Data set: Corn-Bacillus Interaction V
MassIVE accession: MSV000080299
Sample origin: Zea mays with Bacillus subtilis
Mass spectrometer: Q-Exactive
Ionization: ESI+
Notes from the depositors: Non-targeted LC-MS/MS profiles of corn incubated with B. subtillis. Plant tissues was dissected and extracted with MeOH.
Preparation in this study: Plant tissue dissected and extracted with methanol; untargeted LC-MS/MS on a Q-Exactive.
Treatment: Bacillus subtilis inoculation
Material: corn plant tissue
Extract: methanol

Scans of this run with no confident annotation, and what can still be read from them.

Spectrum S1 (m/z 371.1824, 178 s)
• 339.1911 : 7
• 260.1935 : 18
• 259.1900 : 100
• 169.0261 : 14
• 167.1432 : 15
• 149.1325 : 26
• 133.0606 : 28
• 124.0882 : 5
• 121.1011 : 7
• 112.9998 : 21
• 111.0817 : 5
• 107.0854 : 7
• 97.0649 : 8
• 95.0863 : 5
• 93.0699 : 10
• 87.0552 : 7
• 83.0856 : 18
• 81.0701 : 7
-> Tentative composition C17H27N2O7+. This ion alone may not settle the call. Confidence 0.55.
Assigned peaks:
259.1900 C14H27O4+
167.1432 C11H19O+
149.1325 C11H17+
133.0606 C4H9N2O3+
107.0854 C8H11+
97.0649 C6H9O+
95.0863 C7H11+
93.0699 C7H9+
87.0552 C3H7N2O+
83.0856 C6H11+
81.0701 C6H9+

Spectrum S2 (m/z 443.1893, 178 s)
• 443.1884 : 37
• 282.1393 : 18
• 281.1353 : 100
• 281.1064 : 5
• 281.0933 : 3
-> Ion C19H32NaO10+, likely [M+Na]+ of C19H32O10; structure open. Confidence 0.88.
Assigned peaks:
443.1884 precursor
281.1353 C13H22NaO5+

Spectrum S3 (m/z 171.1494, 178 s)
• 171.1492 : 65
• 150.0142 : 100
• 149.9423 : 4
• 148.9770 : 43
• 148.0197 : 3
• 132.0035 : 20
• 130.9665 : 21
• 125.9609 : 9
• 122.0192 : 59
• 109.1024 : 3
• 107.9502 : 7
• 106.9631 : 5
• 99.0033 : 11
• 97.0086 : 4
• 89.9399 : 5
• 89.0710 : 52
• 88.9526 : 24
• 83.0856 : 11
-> Tentative composition C9H19N2O+. The call may need more than this one scan. Much of the strong signal is not assigned to this ion.

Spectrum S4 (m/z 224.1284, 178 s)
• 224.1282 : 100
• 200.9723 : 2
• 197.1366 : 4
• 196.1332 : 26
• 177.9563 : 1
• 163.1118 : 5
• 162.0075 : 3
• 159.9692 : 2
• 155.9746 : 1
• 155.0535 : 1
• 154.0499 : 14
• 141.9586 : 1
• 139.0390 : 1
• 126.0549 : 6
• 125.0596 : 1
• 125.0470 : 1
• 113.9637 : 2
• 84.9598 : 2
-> Tentative composition C12H18NO3+. Confidence 0.59.
Assigned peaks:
224.1282 precursor
196.1332 C11H18NO2+ (loss of CO)
163.1118 C11H15O+ (loss of CH3NO2)
154.0499 C7H8NO3+ (loss of C5H10)
139.0390 C7H7O3+ (loss of C5H11N)
126.0549 C6H8NO2+ (loss of C6H10O)
125.0596 C7H9O2+ (loss of C5H9NO)

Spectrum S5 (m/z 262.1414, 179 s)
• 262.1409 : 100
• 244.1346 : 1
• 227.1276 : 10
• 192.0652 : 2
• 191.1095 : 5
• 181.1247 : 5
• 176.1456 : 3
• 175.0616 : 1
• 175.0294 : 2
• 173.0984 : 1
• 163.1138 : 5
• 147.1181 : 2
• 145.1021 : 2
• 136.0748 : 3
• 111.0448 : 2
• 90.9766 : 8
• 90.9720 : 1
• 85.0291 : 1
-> The ion is C13H21NNaO3+. This ion alone may not settle the call.

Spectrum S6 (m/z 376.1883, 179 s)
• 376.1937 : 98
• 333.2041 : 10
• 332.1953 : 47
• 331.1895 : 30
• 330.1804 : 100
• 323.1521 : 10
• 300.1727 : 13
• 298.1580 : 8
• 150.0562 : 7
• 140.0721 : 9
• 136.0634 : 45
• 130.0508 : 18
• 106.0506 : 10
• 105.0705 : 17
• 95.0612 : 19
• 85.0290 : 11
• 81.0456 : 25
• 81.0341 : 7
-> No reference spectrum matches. Tentative formulas, best first: C19H26N3O5+ (82% of fragment height). Fragments with one fitting formula: 130.0508 C5H8NO3+, 106.0506 C3H8NO3+, 105.0705 C8H9+, 95.0612 C5H7N2+, 85.0290 C4H5O2+, 81.0456 C4H5N2+, 81.0341 C5H5O+.

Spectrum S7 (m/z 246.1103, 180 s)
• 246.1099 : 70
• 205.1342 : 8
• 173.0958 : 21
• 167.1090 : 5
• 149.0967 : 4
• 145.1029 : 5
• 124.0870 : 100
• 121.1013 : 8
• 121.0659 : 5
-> Tentative composition C12H17NNaO3+. This ion alone may not settle the call.

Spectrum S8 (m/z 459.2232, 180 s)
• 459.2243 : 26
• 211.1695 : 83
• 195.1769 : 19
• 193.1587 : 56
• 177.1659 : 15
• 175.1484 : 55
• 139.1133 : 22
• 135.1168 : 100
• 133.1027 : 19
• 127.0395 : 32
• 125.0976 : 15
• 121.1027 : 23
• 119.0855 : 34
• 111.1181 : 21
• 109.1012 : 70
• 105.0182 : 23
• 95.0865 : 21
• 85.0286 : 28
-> [M+H]+ of C22H34O10; a weak lead is CC1=CC(=O)CC(C)(C)C1CCC(C)OC1OC(COC(=O)CC(=O)O)C(O)C(O)C1O or something close to it. Class: Fatty Acyls. Confidence 0.66.
Assigned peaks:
459.2243 precursor
211.1695 C13H23O2+
193.1587 C13H21O+
175.1484 C13H19+
135.1168 C10H15+
127.0395 C6H7O3+
119.0855 C9H11+
109.1012 C8H13+
105.0182 C3H5O4+
95.0865 C7H11+
85.0286 C4H5O2+
Candidates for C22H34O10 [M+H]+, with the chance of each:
CC1=CC(=O)CC(C)(C)C1CCC(C)OC1OC(COC(=O)CC(=O)O)C(O)C(O)C1O: 66%
something else: 34%

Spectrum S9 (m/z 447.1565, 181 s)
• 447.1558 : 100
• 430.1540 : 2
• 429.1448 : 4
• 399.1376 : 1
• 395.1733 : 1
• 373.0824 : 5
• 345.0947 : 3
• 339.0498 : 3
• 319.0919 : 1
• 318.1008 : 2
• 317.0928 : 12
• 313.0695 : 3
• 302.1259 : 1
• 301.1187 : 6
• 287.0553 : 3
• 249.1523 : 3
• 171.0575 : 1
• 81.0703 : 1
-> Ion C20H28N2NaO6S+, likely [M+Na]+ of C20H28N2O6S; structure open. This scan alone may not settle the call. Confidence 0.71.
Assigned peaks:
447.1558 precursor
430.1540 C20H27N2NaO5S+•
429.1448 C20H26N2NaO5S+ (loss of H2O)
373.0824 C16H18N2NaO5S+ (loss of C4H10O)
318.1008 C13H20NO6S+
317.0928 C14H18N2NaO3S+
313.0695 C15H14NaO6+
287.0553 C10H16NaO6S+
249.1523 C12H25O3S+
81.0703 C6H9+

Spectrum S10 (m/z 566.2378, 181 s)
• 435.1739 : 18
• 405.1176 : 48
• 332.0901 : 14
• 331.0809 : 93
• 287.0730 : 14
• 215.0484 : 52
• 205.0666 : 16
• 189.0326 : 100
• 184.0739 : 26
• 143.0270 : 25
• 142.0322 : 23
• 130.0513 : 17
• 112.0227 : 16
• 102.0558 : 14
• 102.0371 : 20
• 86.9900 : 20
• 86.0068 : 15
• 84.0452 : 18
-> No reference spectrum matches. Formula: undetermined. Fragments with one fitting formula: 102.0558 C4H8NO2+, 84.0452 C4H6NO+. Possible markers: 84.0452 (glutamate or glutamine fragment).

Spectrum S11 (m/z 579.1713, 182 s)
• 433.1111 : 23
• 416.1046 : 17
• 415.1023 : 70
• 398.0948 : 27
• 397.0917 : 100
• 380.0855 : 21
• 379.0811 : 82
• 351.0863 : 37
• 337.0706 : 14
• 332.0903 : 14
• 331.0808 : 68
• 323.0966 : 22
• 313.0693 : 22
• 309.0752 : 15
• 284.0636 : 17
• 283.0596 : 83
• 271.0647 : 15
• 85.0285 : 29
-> [M+H]+ of C27H30O14; a weak lead is isovitexin 2''-O-rhamnoside, CC1OC(OC2C(c3c(O)cc4oc(-c5ccc(O)cc5)cc(=O)c4c3O)OC(CO)C(O)C2O)C(O)C(O)C1O or something close to it. Confidence 0.70.
Assigned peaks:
433.1111 C21H21O10+
415.1023 C21H19O9+
397.0917 C21H17O8+
351.0863 C20H15O6+
337.0706 C19H13O6+
332.0903 C17H16O7+•
331.0808 C17H15O7+
323.0966 C12H19O10+
313.0693 C17H13O6+
309.0752 C18H13O5+
283.0596 C16H11O5+
271.0647 C8H15O10+
85.0285 C4H5O2+

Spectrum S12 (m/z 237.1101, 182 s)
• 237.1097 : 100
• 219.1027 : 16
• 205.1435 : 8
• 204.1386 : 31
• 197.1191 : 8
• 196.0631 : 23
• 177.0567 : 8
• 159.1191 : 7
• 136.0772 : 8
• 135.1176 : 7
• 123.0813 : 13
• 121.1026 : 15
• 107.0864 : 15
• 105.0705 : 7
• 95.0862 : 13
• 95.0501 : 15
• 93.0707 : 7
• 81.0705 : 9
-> The ion is C11H18NaO4+. This ion alone may not settle the call.

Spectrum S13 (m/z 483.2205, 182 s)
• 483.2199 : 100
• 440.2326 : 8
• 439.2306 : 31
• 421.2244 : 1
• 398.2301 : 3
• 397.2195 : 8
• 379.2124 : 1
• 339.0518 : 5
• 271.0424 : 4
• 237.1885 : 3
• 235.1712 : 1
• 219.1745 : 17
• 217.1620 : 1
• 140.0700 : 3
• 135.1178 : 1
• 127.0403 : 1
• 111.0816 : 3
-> Tentative composition C22H36NaO10+. Confidence 0.56.
Assigned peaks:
483.2199 precursor
439.2306 C21H36NaO8+ (loss of CO2)
397.2195 C19H34NaO7+ (loss of C3H2O3)
271.0424 C9H12NaO8+
219.1745 C15H23O+

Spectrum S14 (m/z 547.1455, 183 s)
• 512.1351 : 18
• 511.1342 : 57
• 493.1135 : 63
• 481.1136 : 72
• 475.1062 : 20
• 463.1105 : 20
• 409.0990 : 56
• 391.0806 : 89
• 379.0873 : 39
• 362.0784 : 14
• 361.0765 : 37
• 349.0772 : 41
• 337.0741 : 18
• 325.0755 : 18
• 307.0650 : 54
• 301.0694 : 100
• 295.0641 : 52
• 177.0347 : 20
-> Ion C26H27O13+, likely [M+H]+ of C26H26O13; structure open. This scan alone may not settle the call. Confidence 0.82.
Assigned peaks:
493.1135 C26H21O10+ (loss of 3 H2O)
481.1136 C25H21O10+ (loss of CH6O3)
409.0990 C15H21O13+
379.0873 C14H19O12+
361.0765 C14H17O11+
349.0772 C13H17O11+
325.0755 C11H17O11+
307.0650 C11H15O10+
301.0694 C16H13O6+
295.0641 C10H15O10+
Candidates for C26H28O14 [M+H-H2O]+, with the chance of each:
Schaftoside, O=c1cc(-c2ccc(O)cc2)oc2c(C3OCC(O)C(O)C3O)c(O)c(C3OC(CO)C(O)C(O)C3O)c(O)c12: 7%
Isoschaftoside, O=c1cc(-c2ccc(O)cc2)oc2c(C3OC(CO)C(O)C(O)C3O)c(O)c(C3OCC(O)C(O)C3O)c(O)c12: 4%
something else: 89%

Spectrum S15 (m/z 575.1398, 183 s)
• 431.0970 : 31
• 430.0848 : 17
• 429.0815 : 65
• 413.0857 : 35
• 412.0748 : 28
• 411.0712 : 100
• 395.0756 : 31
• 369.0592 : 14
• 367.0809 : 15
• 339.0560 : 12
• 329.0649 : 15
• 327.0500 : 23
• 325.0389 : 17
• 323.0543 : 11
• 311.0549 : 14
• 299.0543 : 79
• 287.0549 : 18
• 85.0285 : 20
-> Ion C27H27O14+, likely [M+H]+ of C27H26O14; structure open. Class: Flavonoids. Confidence 0.85.
Assigned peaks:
431.0970 C21H19O10+
429.0815 C21H17O10+
413.0857 C21H17O9+
411.0712 C21H15O9+
395.0756 C21H15O8+
369.0592 C19H13O8+
367.0809 C20H15O7+
339.0560 C11H15O12+
329.0649 C17H13O7+
327.0500 C17H11O7+
325.0389 C10H13O12+
323.0543 C18H11O6+
311.0549 C17H11O6+
299.0543 C16H11O6+
287.0549 C15H11O6+
85.0285 C4H5O2+

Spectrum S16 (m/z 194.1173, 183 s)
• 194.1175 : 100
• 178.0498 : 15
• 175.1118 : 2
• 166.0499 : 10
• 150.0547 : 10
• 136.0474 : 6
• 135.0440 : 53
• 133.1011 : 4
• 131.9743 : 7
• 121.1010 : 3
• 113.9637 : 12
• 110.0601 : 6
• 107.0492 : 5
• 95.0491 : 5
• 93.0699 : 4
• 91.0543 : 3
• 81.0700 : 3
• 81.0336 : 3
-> Ion C11H16NO2+, likely [M+H]+ of C11H15NO2; structure open. Confidence 0.71.
Assigned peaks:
194.1175 precursor
150.0547 C8H8NO2+ (loss of C3H8)
135.0440 C8H7O2+ (loss of C3H9N)
133.1011 C10H13+ (loss of CH3NO2)
110.0601 C6H8NO+ (loss of C5H8O)
107.0492 C7H7O+ (loss of C4H9NO)
95.0491 C6H7O+ (loss of C5H9NO)
93.0699 C7H9+
91.0543 C7H7+
81.0700 C6H9+
81.0336 C5H5O+

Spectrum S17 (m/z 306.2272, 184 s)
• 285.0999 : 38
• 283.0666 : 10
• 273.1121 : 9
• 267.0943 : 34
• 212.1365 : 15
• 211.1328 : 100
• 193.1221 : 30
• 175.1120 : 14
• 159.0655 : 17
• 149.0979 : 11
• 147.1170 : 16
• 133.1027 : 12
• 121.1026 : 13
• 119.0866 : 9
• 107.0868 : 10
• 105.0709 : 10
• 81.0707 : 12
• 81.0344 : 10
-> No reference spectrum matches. Formula: undetermined. Fragments with one fitting formula: 105.0709 C8H9+, 81.0707 C6H9+, 81.0344 C5H5O+.

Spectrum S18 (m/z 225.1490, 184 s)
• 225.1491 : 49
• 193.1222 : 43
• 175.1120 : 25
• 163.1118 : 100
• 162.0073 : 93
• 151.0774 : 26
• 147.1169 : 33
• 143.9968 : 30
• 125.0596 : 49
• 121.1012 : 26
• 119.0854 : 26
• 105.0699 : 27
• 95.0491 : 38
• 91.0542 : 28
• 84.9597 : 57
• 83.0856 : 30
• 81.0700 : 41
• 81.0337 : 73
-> Ion C13H21O3+, likely [M+H]+ of C13H20O3; structure open. Confidence 0.77.
Assigned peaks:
225.1491 precursor
193.1222 C12H17O2+ (loss of CH4O)
175.1120 C12H15O+ (loss of CH6O2)
163.1118 C11H15O+ (loss of C2H6O2)
147.1169 C11H15+ (loss of C2H6O3)
125.0596 C7H9O2+
119.0854 C9H11+
105.0699 C8H9+
95.0491 C6H7O+
91.0542 C7H7+
83.0856 C6H11+
81.0700 C6H9+
81.0337 C5H5O+

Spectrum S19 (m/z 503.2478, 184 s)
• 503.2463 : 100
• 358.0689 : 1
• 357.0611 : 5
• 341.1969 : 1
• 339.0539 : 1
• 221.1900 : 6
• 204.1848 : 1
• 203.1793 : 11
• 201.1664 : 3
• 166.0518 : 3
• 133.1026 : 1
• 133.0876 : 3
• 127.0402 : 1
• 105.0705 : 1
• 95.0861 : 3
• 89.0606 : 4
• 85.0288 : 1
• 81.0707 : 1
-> Tentative composition C24H39O11+. Confidence 0.59.
Assigned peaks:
503.2463 precursor
341.1969 C18H29O6+
221.1900 C15H25O+
203.1793 C15H23+
105.0705 C8H9+
95.0861 C7H11+
89.0606 C4H9O2+
85.0288 C4H5O2+
81.0707 C6H9+

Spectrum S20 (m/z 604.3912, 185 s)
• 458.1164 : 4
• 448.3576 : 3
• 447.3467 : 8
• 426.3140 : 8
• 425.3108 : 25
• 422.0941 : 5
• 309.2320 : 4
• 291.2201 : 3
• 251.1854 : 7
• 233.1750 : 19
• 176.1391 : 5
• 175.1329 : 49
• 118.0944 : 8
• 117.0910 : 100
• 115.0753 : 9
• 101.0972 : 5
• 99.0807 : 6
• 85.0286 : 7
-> Ion C27H58NO13+, likely [M+NH4]+ of C27H54O13; structure open. Confidence 0.82.
Assigned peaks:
425.3108 C21H45O8+
251.1854 C12H27O5+
233.1750 C12H25O4+
175.1329 C9H19O3+
117.0910 C6H13O2+
115.0753 C6H11O2+
101.0972 C6H13O+
99.0807 C6H11O+
85.0286 C4H5O2+
Candidates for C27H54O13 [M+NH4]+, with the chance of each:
CC(O)COC(C)COC(C)COC(C)COC(C)COC(C)COC(C)COC1OC(CO)C(O)C(O)C1O (in silico): 14%
CC(CO)OCC(C)OCC(C)OCC(C)OCC(C)OCC(C)OCC(C)OC1OC(CO)C(O)C(O)C1O (in silico): 4%
something else: 82%

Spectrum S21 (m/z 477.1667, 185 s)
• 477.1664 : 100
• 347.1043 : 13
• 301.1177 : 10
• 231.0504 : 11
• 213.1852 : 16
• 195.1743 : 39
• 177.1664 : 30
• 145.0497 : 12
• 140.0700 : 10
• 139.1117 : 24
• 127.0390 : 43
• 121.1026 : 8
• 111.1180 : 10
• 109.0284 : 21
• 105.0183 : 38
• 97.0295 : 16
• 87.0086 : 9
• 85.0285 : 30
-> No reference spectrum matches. Formula: undetermined. Fragments with one fitting formula: 105.0183 C3H5O4+, 97.0295 C5H5O2+, 87.0086 C3H3O3+, 85.0285 C4H5O2+.

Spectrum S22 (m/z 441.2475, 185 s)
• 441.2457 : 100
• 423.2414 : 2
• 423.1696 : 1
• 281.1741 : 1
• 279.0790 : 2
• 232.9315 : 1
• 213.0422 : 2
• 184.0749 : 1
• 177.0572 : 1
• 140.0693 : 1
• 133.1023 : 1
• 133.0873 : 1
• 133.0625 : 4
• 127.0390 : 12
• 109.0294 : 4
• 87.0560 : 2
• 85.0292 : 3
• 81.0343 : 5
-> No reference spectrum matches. Formula: undetermined. Fragments with one fitting formula: 109.0294 C6H5O2+, 87.0560 C3H7N2O+, 85.0292 C4H5O2+, 81.0343 C5H5O+.

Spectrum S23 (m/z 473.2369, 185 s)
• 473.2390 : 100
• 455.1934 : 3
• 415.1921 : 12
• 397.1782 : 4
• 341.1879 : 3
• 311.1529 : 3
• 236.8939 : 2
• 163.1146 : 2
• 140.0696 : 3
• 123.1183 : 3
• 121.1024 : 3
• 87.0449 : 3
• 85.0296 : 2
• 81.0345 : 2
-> Tentative composition C21H38NaO10+. This ion alone may not settle the call.

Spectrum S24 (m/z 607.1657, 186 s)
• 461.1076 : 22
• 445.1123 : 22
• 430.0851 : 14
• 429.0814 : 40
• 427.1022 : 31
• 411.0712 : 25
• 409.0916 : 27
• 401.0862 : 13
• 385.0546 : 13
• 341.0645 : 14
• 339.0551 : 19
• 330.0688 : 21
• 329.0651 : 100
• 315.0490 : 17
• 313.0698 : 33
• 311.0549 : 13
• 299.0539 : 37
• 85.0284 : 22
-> Ion C28H31O15+, likely [M+H]+ of C28H30O15; structure open. Confidence 0.85.
Assigned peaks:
461.1076 C22H21O11+
445.1123 C22H21O10+
429.0814 C21H17O10+
427.1022 C22H19O9+
411.0712 C21H15O9+
409.0916 C22H17O8+
401.0862 C20H17O9+
385.0546 C19H13O9+
341.0645 C18H13O7+
339.0551 C11H15O12+
329.0651 C17H13O7+
315.0490 C16H11O7+
313.0698 C17H13O6+
311.0549 C17H11O6+
299.0539 C16H11O6+
85.0284 C4H5O2+

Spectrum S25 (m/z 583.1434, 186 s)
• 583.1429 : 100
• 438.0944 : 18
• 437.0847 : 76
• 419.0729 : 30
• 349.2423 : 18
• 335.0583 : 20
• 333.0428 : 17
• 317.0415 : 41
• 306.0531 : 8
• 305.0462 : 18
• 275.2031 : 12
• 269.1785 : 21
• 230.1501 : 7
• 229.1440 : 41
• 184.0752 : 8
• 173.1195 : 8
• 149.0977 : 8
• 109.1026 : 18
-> Ion C27H28NaO13+, likely [M+Na]+ of C27H28O13; structure open. Confidence 0.98.
Assigned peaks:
583.1429 precursor
437.0847 C21H18NaO9+
419.0729 C21H16NaO8+
335.0583 C10H16NaO11+
333.0428 C10H14NaO11+
317.0415 C17H10NaO5+
306.0531 C18H10O5+•
229.1440 C12H21O4+
Candidates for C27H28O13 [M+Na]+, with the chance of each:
Apimaysin, CC1OC(c2c(O)cc3oc(-c4ccc(O)cc4)cc(=O)c3c2O)C(OC2OC(C)C(O)C(O)C2O)C(O)C1=O: 7%
CC1OC(c2c(O)cc(O)c3c(=O)cc(-c4ccc(O)cc4)oc23)C(OC2OC(C)C(O)C(O)C2O)C(O)C1=O (in silico): 3%
something else: 90%
